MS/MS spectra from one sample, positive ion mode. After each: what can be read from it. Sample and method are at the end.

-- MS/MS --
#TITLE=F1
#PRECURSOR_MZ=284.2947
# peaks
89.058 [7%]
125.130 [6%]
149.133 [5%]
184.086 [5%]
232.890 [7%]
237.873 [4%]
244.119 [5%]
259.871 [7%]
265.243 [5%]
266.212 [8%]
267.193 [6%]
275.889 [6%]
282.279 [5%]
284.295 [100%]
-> Tentative composition C18H38NO+. Retention time: 7.7 min.

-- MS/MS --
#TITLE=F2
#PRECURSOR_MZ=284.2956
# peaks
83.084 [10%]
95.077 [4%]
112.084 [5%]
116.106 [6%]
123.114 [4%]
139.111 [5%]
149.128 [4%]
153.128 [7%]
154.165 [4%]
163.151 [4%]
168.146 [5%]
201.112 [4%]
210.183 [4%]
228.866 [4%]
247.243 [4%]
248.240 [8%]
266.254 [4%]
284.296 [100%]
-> Tentative composition C18H38NO+. Retention time: 7.7 min.

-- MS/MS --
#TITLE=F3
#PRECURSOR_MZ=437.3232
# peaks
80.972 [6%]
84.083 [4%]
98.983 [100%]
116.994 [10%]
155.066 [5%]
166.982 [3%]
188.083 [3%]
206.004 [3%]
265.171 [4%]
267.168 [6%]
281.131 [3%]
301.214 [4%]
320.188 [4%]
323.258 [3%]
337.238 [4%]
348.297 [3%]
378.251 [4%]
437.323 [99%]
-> Tentative composition C24H46NaO5+. This ion alone may not settle the call. Retention time: 7.7 min.

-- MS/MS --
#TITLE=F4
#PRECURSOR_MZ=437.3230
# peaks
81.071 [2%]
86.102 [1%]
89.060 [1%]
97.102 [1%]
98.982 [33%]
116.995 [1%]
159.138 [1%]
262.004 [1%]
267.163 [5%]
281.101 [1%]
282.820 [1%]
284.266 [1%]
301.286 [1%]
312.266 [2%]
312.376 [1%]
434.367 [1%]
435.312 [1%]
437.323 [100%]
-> Tentative composition C24H46NaO5+. This ion alone may not settle the call. Retention time: 7.7 min.

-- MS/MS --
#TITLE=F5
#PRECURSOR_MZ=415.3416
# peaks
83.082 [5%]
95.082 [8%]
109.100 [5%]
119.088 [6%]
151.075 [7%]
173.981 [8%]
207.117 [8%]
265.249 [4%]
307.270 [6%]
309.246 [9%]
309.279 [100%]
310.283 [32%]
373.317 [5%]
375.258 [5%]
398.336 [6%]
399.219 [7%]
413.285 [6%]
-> Tentatively 2-[2-(2-hydroxyethoxy)ethoxy]ethyl (Z)-octadec-9-enoate, CCCCCCCCC=CCCCCCCCC(=O)OCCOCCOCCO or a related isomer (C24H46O5, [M+H]+). A better scan would help confirm this. Retention time: 7.7 min.
Fragment ions: 309.279: C20H37O2+; 151.075: C9H11O2+; 109.100: C8H13+
Chance of each structure for C24H46O5 [M+H]+: 2-[2-(2-hydroxyethoxy)ethoxy]ethyl (Z)-octadec-9-enoate, CCCCCCCCC=CCCCCCCCC(=O)OCCOCCOCCO (0.55); not listed (0.45)

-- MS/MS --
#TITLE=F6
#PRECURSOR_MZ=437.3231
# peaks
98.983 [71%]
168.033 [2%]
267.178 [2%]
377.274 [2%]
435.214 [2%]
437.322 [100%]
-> Tentative composition C24H46NaO5+. This ion alone may not settle the call. Retention time: 7.8 min.

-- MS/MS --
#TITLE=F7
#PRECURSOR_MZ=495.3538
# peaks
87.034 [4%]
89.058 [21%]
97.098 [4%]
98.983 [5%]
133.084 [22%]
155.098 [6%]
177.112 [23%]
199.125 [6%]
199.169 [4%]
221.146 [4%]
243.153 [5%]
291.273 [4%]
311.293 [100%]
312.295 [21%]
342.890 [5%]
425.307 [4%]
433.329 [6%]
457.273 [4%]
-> Tentative composition C24H52N2O6P+. A better scan would help confirm this. Retention time: 7.9 min.
Fragment ions: 311.293: C20H39O2+; 199.169: C12H23O2+; 98.983: H4O4P+

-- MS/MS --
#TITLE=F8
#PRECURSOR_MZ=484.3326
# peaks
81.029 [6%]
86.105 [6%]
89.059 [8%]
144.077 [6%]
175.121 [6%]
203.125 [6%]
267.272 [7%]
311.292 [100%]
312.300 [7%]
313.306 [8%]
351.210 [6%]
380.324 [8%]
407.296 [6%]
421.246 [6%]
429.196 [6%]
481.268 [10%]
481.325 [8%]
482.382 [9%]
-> Small ions: 89.059 C4H9O2+. Retention time: 7.9 min.

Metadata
Species: Homo sapiens
Acquired on: maXis
Preparation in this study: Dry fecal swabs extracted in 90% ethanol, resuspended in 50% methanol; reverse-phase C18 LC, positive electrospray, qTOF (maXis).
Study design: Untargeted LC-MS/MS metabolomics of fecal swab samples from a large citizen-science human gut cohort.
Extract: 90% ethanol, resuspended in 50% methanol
Clinical group: unhealthy (not otherwise specified)
Material: feces
Project: AmericanGut3K dataset
